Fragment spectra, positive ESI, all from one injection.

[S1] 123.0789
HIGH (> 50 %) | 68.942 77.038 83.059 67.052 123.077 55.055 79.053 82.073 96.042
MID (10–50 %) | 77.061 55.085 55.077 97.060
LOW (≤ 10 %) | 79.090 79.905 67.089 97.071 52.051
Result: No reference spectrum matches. Formula: undetermined. Neutral losses: C2H6O to 77.038. Small ions: 79.053 C6H7+, 77.038 C6H5+, 55.055 C4H7+. Observed at 38.6 min.

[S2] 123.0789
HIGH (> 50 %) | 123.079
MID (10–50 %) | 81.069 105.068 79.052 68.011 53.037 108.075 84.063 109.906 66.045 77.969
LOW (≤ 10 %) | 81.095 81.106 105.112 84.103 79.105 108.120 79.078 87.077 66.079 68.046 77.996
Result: Tentative composition C8H11O+. A better scan would help confirm this. Observed at 38.6 min.

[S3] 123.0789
HIGH (> 50 %) | 55.054 [C4H7+ loss of C4H4O] 55.016 [C3H3O+ loss of C5H8] 79.054 [C6H7+ loss of C2H4O] 107.067 51.021
MID (10–50 %) | 51.037
LOW (≤ 10 %) | 55.075 107.097 51.052 55.086 79.105 112.935 79.095 86.870 89.951
Result: Tentative composition C8H11O+. Confidence 0.55. Observed at 37.9 min.

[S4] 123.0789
HIGH (> 50 %) | 51.022 [C4H3+ loss of C4H8O]
MID (10–50 %) | 77.038 [C6H5+ loss of C2H6O] 55.019 53.038 [C4H5+ loss of C4H6O] 80.051 65.983 116.928
LOW (≤ 10 %) | 80.085 51.043 55.050 53.081 53.066 51.060 77.085
Result: Likely formula C8H10O ([M+H]+, ion C8H11O+). Confidence 0.83. Observed at 38.6 min.
Possible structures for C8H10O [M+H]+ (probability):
  2,6-Xylenol, Cc1cccc(C)c1O (14%)
  2-ethyl-6-methyl-3,4-didehydro-2H-pyran, CCC1C#CC=C(C)O1 (9%)
  3,4-Xylenol, Cc1ccc(O)cc1C (5%)
  other (72%)

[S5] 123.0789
HIGH (> 50 %) | 123.079 [C8H11O+ precursor] 79.052 67.054 [C5H7+ loss of C3H4O]
MID (10–50 %) | 55.053 [C4H7+ loss of C4H4O] 77.038 [C6H5+ loss of C2H6O] 98.065 82.063 53.038 [C4H5+ loss of C4H6O] 69.034 [C4H5O+ loss of C4H6] 105.069 [C8H9+ loss of H2O]
LOW (≤ 10 %) | 77.066 67.087 53.069 79.090 109.050 108.047 77.081 83.894
Result: Likely formula C8H10O ([M+H]+, ion C8H11O+). Confidence 0.80. Observed at 38.1 min.
Possible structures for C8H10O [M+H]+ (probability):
  2,5-dimethylphenol, Cc1ccc(C)c(O)c1 (11%)
  2,3-dimethylphenol, Cc1cccc(O)c1C (6%)
  2,4-dimethylphenol, Cc1ccc(O)c(C)c1 (4%)
  other (79%)

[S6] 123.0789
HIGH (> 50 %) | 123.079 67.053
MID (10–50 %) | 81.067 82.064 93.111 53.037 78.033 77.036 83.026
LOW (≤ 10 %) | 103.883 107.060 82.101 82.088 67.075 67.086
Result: The ion is C8H11O+. A better scan would help confirm this. Some main peaks are unassigned, so the spectrum may be mixed. Observed at 38.1 min.

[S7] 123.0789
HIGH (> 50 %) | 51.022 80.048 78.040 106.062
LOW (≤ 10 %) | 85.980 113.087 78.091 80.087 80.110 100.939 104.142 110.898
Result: Tentative composition C8H11O+. A better scan would help confirm this. Some main peaks are unassigned, so the spectrum may be mixed. Observed at 38.2 min.

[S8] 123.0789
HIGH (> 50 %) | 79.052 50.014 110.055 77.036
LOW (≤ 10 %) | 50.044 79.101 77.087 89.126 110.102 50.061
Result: Tentative composition C8H11O+. Some main peaks are unassigned, so the spectrum may be mixed. Observed at 38.1 min.

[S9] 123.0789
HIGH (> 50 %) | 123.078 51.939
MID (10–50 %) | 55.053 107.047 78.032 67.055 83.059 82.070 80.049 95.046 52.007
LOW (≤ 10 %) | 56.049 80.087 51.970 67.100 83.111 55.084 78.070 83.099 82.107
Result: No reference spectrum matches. Formula: undetermined. Small ions: 83.059 C4H7N2+, 80.049 C5H6N+, 56.049 C3H6N+, 55.053 C4H7+. Observed at 38.5 min.

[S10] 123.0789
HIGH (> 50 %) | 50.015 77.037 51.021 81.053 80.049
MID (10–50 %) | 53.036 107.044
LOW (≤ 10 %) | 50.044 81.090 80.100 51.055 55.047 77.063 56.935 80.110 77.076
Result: Likely formula C8H10O ([M+H]+, ion C8H11O+). Some main peaks are unassigned, so the spectrum may be mixed. Observed at 38.0 min.

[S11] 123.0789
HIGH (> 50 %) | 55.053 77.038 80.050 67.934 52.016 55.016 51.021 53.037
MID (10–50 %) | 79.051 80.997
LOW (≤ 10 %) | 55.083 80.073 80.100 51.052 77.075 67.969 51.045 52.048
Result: Likely formula C8H10O ([M+H]+, ion C8H11O+). Some main peaks are unassigned, so the spectrum may be mixed. Observed at 38.3 min.

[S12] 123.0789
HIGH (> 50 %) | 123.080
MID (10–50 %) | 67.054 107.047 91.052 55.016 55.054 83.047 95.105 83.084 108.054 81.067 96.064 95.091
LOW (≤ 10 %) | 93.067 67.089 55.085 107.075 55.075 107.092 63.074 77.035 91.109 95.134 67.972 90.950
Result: Tentative composition C8H11O+. Observed at 38.2 min.

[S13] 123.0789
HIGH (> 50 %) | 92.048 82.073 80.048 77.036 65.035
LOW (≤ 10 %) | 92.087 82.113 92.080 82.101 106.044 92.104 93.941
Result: The ion is C8H11O+. A better scan would help confirm this. Some main peaks are unassigned, so the spectrum may be mixed. Observed at 38.6 min.

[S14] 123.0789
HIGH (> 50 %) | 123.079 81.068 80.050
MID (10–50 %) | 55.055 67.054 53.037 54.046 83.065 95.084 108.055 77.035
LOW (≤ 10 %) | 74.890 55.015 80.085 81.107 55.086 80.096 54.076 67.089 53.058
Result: The ion is C8H11O+. A better scan would help confirm this. Observed at 37.9 min.

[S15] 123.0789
HIGH (> 50 %) | 51.022 [C4H3+ loss of C4H8O] 79.053 [C6H7+ loss of C2H4O] 77.038 [C6H5+ loss of C2H6O]
MID (10–50 %) | 103.051 95.049 [C6H7O+ loss of C2H4] 53.002 [C3HO+ loss of C5H10] 81.049 121.062 93.961
LOW (≤ 10 %) | 79.109 77.075 79.080 51.052 79.091 95.079 95.103 77.097 103.098 53.041 74.068 121.116
Result: Likely formula C8H10O ([M+H]+, ion C8H11O+). Confidence 0.88. Observed at 37.8 min.
Possible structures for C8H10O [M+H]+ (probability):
  2-Phenylethanol, OCCc1ccccc1 (11%)
  3,4-Xylenol, Cc1ccc(O)cc1C (5%)
  Ethyl phenyl ether, CCOc1ccccc1 (4%)
  other (80%)

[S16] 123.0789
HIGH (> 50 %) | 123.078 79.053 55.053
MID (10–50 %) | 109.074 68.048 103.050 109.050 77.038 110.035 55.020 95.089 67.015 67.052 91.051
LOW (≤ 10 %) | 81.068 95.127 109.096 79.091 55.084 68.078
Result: Tentative composition C8H11O+. Observed at 38.0 min.

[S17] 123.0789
HIGH (> 50 %) | 50.014 [C4H2+•] 77.038 [C6H5+ loss of C2H6O] 79.052 98.903
MID (10–50 %) | 65.035 96.884 87.051
LOW (≤ 10 %) | 50.034 77.075 50.044 80.057 85.107
Result: Likely formula C8H10O ([M+H]+, ion C8H11O+). Confidence 0.83. Observed at 37.7 min.
Possible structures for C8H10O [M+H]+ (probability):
  4-Ethylphenol, CCc1ccc(O)cc1 (11%)
  2-Ethylphenol, CCc1ccccc1O (6%)
  3,4-Xylenol, Cc1ccc(O)cc1C (3%)
  other (80%)

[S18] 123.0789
HIGH (> 50 %) | 55.054 [C4H7+ loss of C4H4O] 108.055 [C7H8O+•] 69.032 [C4H5O+ loss of C4H6] 95.085 [C7H11+ loss of CO] 77.038 [C6H5+ loss of C2H6O] 79.053 [C6H7+ loss of C2H4O]
MID (10–50 %) | 67.052 51.021 81.066
LOW (≤ 10 %) | 55.083 95.127 108.116 79.090 51.052 67.088 77.084
Result: Tentative composition C8H11O+. Confidence 0.81. Observed at 37.9 min.
Possible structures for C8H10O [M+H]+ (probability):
  1-methylbicyclo[3.2.0]hept-3-en-6-one, CC12CC=CC1C(=O)C2 (12%)
  cyclopropen-1-yl-(1-methylcyclopropyl)methanone, CC1(C(=O)C2=CC2)CC1 (9%)
  oct-2-en-6-ynal, CC#CCCC=CC=O (4%)
  2-ethynyl-2-methylcyclopentan-1-one, C#CC1(C)CCCC1=O (3%)
  other (72%)

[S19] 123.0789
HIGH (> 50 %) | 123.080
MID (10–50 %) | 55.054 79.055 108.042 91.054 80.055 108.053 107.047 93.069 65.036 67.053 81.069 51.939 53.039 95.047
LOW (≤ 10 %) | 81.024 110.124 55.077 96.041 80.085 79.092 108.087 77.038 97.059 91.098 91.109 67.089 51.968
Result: The ion is C8H11O+. Observed at 38.7 min.

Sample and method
Instrument: 6520 Quadrupole Time-of-Flight LC/MS
Run type: blank
Project: Exometabolome of Brachypodium and rhizosphere Pseudomonas fluorescens with and without Fe
MassIVE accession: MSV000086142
